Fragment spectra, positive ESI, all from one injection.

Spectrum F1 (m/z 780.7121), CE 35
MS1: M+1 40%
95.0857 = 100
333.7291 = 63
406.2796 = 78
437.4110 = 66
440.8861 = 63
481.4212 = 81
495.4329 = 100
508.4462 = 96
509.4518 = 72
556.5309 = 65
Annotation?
Best ion formula, uncertain: C48H94NO6+. This scan alone may not settle the call. Retention 671 s.

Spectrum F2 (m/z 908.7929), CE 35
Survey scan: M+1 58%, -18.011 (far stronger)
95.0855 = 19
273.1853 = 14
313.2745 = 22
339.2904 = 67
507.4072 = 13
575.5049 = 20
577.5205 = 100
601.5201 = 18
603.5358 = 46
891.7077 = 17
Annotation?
Best ion formula, uncertain: C55H106NO8+. Another ion of the same compound would help confirm this. Retention 671 s.
Peaks:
- 95.0855 C7H11+
- 273.1853 C18H25O2+
- 313.2745 C19H37O3+
- 339.2904 C21H39O3+
- 575.5049 C37H67O4+
- 577.5205 C37H69O4+
- 603.5358 C39H71O4+

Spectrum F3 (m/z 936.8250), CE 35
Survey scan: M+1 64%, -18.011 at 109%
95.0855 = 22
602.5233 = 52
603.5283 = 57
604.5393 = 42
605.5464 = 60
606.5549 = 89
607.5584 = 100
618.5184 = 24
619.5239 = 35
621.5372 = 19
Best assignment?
Best ion formula, uncertain: C57H110NO8+. Retention 672 s.

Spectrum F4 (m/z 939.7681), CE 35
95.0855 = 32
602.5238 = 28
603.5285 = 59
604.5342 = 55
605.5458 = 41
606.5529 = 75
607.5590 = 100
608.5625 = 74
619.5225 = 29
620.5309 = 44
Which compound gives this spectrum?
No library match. Formula: undetermined. Small ions: 95.0855 C7H11+. Retention 672 s.

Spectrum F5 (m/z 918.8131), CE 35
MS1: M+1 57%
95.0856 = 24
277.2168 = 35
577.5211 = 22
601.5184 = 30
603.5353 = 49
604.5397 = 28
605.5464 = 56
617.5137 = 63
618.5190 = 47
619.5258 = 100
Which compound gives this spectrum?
The ion is C57H108NO7+. Likely class: Glycerolipids. Retention 672 s.
Peaks:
- 95.0856 C7H11+
- 277.2168 C18H29O2+
- 577.5211 C37H69O4+
- 601.5184 C39H69O4+
- 603.5353 C39H71O4+
- 617.5137 C39H69O5+

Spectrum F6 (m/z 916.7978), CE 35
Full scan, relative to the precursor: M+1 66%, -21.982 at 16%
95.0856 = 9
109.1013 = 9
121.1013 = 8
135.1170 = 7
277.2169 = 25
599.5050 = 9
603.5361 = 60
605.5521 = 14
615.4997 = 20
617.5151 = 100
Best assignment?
Best ion formula, uncertain: C57H106NO7+. Retention 673 s.
Peaks:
- 95.0856 C7H11+
- 109.1013 C8H13+
- 277.2169 C18H29O2+
- 599.5050 C39H67O4+
- 603.5361 C39H71O4+
- 605.5521 C39H73O4+
- 615.4997 C39H67O5+
- 617.5151 C39H69O5+

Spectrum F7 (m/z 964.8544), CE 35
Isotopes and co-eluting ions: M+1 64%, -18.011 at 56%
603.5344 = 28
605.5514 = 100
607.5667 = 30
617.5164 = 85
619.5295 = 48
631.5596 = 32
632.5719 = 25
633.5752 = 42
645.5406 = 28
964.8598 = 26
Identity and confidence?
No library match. Formula: undetermined. Retention 673 s.

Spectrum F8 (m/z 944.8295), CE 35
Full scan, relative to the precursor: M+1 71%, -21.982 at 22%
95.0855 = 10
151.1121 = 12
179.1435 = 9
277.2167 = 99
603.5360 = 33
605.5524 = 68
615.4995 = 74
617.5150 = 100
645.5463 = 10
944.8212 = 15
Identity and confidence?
Best ion formula, uncertain: C59H110NO7+. Retention 673 s.
Peaks:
- 95.0855 C7H11+
- 151.1121 C10H15O+
- 179.1435 C12H19O+
- 277.2167 C18H29O2+
- 603.5360 C39H71O4+
- 605.5524 C39H73O4+
- 615.4995 C39H67O5+
- 617.5150 C39H69O5+
- 645.5463 C41H73O5+
- 944.8212 C59H110NO7+ (precursor)

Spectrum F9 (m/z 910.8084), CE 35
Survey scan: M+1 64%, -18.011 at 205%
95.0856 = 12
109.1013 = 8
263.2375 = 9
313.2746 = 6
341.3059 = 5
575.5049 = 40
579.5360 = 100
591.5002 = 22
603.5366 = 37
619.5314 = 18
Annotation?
Best ion formula, uncertain: C55H108NO8+. Retention 673 s.

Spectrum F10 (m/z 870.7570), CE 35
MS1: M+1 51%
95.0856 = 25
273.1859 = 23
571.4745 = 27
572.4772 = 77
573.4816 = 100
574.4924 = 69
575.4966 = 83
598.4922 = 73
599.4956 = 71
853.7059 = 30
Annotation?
Best ion formula, uncertain: C55H100NO6+. Retention 673 s.

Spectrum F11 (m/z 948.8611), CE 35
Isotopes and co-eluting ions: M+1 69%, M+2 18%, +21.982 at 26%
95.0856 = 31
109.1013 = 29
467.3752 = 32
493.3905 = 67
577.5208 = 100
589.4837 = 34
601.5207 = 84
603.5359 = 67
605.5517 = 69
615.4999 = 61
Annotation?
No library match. Formula: undetermined. Small ions: 109.1013 C8H13+, 95.0856 C7H11+. Retention 674 s.

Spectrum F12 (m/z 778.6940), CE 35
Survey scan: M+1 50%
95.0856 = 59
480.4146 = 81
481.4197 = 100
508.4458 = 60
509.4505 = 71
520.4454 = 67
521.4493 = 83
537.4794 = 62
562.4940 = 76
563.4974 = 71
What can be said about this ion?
The ion is C48H92NO6+. Retention 674 s.

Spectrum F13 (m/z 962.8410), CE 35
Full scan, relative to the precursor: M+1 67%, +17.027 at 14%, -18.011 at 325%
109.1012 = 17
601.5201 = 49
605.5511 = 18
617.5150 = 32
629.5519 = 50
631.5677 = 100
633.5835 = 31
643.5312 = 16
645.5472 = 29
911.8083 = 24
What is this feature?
Best ion formula, uncertain: C59H112NO8+. Retention 674 s.
Peaks:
- 109.1012 C8H13+
- 601.5201 C39H69O4+
- 605.5511 C39H73O4+
- 617.5150 C39H69O5+
- 629.5519 C41H73O4+
- 631.5677 C41H75O4+
- 633.5835 C41H77O4+
- 645.5472 C41H73O5+

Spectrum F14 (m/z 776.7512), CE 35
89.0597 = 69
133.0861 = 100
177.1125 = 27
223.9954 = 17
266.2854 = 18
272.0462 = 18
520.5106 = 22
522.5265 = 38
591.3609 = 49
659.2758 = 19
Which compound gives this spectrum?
C50H98NO4+; most likely C50H97NO4 as [M+H]+. No structure assigned. This scan alone may not settle the call. The spectrum may be mixed. Retention 675 s.
Ranked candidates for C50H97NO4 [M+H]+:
- CCCCCCCCCCCCCC=CC(O)C(COC(=O)CCCCCCCCCCCCCCC)NC(=O)CCCCCCCCCCCCCCC: 43%
- CCCCCCCCCCCCCC=CC(O)C(CO)N(C(=O)CCCCCCCCCCCCCCC)C(=O)CCCCCCCCCCCCCCC: 3%
- not listed: 54%
Peaks:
- 266.2854 C18H36N+
- 520.5106 C34H66NO2+
- 522.5265 C34H68NO2+

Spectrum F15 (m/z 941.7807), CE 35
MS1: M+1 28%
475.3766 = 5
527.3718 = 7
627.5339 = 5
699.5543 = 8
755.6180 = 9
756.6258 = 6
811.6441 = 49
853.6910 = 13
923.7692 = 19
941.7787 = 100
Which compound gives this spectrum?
Best ion formula, uncertain: C57H106NaO8+. Retention 675 s.
Peaks:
- 527.3718 C31H52NaO5+
- 699.5543 C42H76NaO6+
- 755.6180 C46H84NaO6+
- 756.6258 C46H85NaO6+•
- 811.6441 C49H88NaO7+
- 853.6910 C52H94NaO7+ (loss of C5H12O)
- 923.7692 C57H104NaO7+ (loss of H2O)
- 941.7787 C57H106NaO8+ (precursor)

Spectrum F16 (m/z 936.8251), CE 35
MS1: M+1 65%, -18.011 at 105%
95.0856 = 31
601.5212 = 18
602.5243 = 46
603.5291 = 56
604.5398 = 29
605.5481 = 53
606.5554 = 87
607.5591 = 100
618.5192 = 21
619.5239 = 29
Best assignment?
Best ion formula, uncertain: C57H110NO8+. Retention 675 s.

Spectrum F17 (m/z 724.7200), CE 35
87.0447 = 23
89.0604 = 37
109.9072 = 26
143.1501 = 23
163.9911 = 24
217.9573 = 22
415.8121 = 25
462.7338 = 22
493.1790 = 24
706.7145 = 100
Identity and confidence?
Best ion formula, uncertain: C46H94NO4+. Retention 676 s.

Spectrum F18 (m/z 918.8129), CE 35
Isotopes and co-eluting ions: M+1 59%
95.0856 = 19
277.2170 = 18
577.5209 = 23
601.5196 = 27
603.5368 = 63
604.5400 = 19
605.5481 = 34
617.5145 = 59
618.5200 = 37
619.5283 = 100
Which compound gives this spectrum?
Best ion formula, uncertain: C57H108NO7+. Retention 676 s.
Peaks:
- 95.0856 C7H11+
- 277.2170 C18H29O2+
- 577.5209 C37H69O4+
- 601.5196 C39H69O4+
- 603.5368 C39H71O4+
- 617.5145 C39H69O5+
- 618.5200 C39H70O5+•
- 619.5283 C39H71O5+

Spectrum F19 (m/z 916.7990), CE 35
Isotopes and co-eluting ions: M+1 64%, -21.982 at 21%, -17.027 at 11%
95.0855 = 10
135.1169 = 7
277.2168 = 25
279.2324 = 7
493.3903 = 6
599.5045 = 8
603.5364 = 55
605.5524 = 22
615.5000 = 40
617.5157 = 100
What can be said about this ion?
Best ion formula, uncertain: C57H106NO7+. Retention 676 s.
Peaks:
- 95.0855 C7H11+
- 277.2168 C18H29O2+
- 279.2324 C18H31O2+
- 493.3903 C30H53O5+
- 599.5045 C39H67O4+
- 603.5364 C39H71O4+
- 605.5524 C39H73O4+
- 615.5000 C39H67O5+
- 617.5157 C39H69O5+

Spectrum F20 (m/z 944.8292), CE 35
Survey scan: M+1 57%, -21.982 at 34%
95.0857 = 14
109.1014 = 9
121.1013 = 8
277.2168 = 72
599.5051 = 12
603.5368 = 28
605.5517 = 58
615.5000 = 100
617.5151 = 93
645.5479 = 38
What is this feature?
Best ion formula, uncertain: C59H110NO7+. Retention 677 s.
Peaks:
- 95.0857 C7H11+
- 109.1014 C8H13+
- 277.2168 C18H29O2+
- 599.5051 C39H67O4+
- 603.5368 C39H71O4+
- 605.5517 C39H73O4+
- 615.5000 C39H67O5+
- 617.5151 C39H69O5+
- 645.5479 C41H73O5+

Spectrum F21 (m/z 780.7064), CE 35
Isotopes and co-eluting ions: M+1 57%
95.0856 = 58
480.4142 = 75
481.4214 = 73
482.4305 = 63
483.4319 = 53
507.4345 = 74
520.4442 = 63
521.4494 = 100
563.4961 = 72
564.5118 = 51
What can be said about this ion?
Best ion formula, uncertain: C48H94NO6+. Retention 677 s.

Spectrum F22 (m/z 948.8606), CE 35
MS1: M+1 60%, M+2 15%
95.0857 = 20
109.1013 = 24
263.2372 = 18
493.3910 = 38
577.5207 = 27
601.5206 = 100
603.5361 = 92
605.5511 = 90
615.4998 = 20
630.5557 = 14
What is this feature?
Best ion formula, uncertain: C59H114NO7+. Retention 678 s.
Peaks:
- 95.0857 C7H11+
- 109.1013 C8H13+
- 263.2372 C18H31O+
- 493.3910 C30H53O5+
- 577.5207 C37H69O4+
- 603.5361 C39H71O4+
- 605.5511 C39H73O4+

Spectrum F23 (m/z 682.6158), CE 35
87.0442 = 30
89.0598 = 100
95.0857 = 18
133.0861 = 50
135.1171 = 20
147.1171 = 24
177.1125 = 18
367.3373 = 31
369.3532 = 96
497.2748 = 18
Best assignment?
Likely the lipid CE 18:2;O (C45H76O3, [M+NH4]+). The spectrum may be mixed. Retention 678 s.
Peaks:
- 87.0442 C4H7O2+
- 95.0857 C7H11+
- 147.1171 C11H15+
- 367.3373 C27H43+
- 369.3532 C27H45+

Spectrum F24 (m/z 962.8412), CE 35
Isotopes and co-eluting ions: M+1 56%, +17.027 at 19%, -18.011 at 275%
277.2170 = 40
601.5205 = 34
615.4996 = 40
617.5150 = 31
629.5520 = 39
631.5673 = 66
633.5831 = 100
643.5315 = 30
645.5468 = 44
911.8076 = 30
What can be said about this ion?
Best ion formula, uncertain: C59H112NO8+. Retention 678 s.
Peaks:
- 277.2170 C18H29O2+
- 601.5205 C39H69O4+
- 617.5150 C39H69O5+
- 629.5520 C41H73O4+
- 631.5673 C41H75O4+
- 633.5831 C41H77O4+
- 645.5468 C41H73O5+

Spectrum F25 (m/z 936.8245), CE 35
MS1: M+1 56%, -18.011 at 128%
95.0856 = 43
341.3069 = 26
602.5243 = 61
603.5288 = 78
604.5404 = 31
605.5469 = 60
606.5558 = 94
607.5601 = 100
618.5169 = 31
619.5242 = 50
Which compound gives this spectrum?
Best ion formula, uncertain: C57H110NO8+. Retention 679 s.

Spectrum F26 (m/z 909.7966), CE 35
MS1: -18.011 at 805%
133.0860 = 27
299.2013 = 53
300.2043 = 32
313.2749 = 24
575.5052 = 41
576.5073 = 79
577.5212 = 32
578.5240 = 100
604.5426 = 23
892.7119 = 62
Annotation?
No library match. Formula: undetermined. Small ions: 133.0860 C6H13O3+. Retention 679 s.

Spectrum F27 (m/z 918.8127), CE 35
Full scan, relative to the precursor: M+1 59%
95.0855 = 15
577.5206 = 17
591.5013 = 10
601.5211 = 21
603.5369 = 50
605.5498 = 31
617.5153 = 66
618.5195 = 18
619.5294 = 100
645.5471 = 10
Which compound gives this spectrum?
Best ion formula, uncertain: C57H108NO7+. Retention 679 s.
Peaks:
- 95.0855 C7H11+
- 577.5206 C37H69O4+
- 591.5013 C37H67O5+
- 601.5211 C39H69O4+
- 603.5369 C39H71O4+
- 605.5498 C39H73O4+
- 617.5153 C39H69O5+
- 619.5294 C39H71O5+
- 645.5471 C41H73O5+

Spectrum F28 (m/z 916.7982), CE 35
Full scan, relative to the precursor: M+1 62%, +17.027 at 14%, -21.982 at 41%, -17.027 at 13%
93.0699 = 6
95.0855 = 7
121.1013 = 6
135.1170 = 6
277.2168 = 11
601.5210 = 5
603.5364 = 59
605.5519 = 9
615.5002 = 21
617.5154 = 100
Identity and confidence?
Best ion formula, uncertain: C57H106NO7+. Retention 679 s.
Peaks:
- 93.0699 C7H9+
- 95.0855 C7H11+
- 277.2168 C18H29O2+
- 601.5210 C39H69O4+
- 603.5364 C39H71O4+
- 605.5519 C39H73O4+
- 615.5002 C39H67O5+
- 617.5154 C39H69O5+

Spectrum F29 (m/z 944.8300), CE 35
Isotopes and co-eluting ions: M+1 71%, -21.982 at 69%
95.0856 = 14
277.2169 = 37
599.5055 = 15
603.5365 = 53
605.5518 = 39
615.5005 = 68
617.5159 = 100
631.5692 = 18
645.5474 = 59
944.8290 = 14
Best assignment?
Best ion formula, uncertain: C59H110NO7+. Retention 679 s.
Peaks:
- 95.0856 C7H11+
- 277.2169 C18H29O2+
- 599.5055 C39H67O4+
- 603.5365 C39H71O4+
- 605.5518 C39H73O4+
- 615.5005 C39H67O5+
- 617.5159 C39H69O5+
- 631.5692 C41H75O4+
- 645.5474 C41H73O5+
- 944.8290 C59H110NO7+ (precursor)

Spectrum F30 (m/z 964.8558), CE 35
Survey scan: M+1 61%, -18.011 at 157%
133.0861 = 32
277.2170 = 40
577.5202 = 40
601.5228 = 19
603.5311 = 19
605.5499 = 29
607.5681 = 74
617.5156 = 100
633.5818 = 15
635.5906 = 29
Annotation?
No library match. Formula: undetermined. Small ions: 133.0861 C6H13O3+. Retention 680 s.

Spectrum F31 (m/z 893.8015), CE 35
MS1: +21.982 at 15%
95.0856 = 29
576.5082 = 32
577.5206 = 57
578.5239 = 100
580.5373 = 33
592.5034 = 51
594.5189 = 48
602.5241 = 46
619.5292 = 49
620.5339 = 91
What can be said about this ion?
The ion is C55H106NO7+. The selected precursor is its M+1 isotope peak. Retention 680 s.

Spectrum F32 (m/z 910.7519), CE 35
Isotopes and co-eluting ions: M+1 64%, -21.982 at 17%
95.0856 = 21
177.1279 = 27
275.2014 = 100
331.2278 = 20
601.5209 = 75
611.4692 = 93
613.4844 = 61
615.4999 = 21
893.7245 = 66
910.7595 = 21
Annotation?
Best ion formula, uncertain: C57H100NO7+. Retention 681 s.
Peaks:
- 95.0856 C7H11+
- 177.1279 C12H17O+
- 275.2014 C18H27O2+
- 331.2278 C21H31O3+
- 601.5209 C39H69O4+
- 611.4692 C39H63O5+
- 613.4844 C39H65O5+
- 615.4999 C39H67O5+
- 893.7245 C57H97O7+ (loss of NH3)
- 910.7595 C57H100NO7+ (precursor)

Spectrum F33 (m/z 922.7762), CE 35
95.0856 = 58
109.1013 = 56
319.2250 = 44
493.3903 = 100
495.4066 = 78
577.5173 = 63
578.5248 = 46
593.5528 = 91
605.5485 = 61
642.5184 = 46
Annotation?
Best ion formula, uncertain: C59H102NO6+. Likely class: Glycerolipids. The selected precursor is its M+2 isotope peak. The spectrum may be mixed. Retention 681 s.

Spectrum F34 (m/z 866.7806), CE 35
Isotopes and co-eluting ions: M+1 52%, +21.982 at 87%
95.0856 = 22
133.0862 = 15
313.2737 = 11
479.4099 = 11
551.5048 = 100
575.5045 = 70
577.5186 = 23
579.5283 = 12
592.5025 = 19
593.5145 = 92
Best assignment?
C53H104NO7+; most likely C53H100O7 as [M+NH4]+. No structure assigned. Likely class: Glycerolipids. Retention 682 s.
Peaks:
- 95.0856 C7H11+
- 313.2737 C19H37O3+
- 479.4099 C30H55O4+
- 551.5048 C35H67O4+
- 577.5186 C37H69O4+
- 593.5145 C37H69O5+

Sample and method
Source: Homo sapiens
Instrument: Obitrap ID-X Tribrid
Study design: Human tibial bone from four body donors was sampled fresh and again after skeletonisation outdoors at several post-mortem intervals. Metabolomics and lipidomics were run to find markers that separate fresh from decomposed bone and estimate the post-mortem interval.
Run details: method: reversed-phase C18, positive ESI, lipidomics; material: tibial bone; time: 2-10 days (fresh, pre-placement); clinical group: deceased body donor; decomposition stage: Fresh
Dataset: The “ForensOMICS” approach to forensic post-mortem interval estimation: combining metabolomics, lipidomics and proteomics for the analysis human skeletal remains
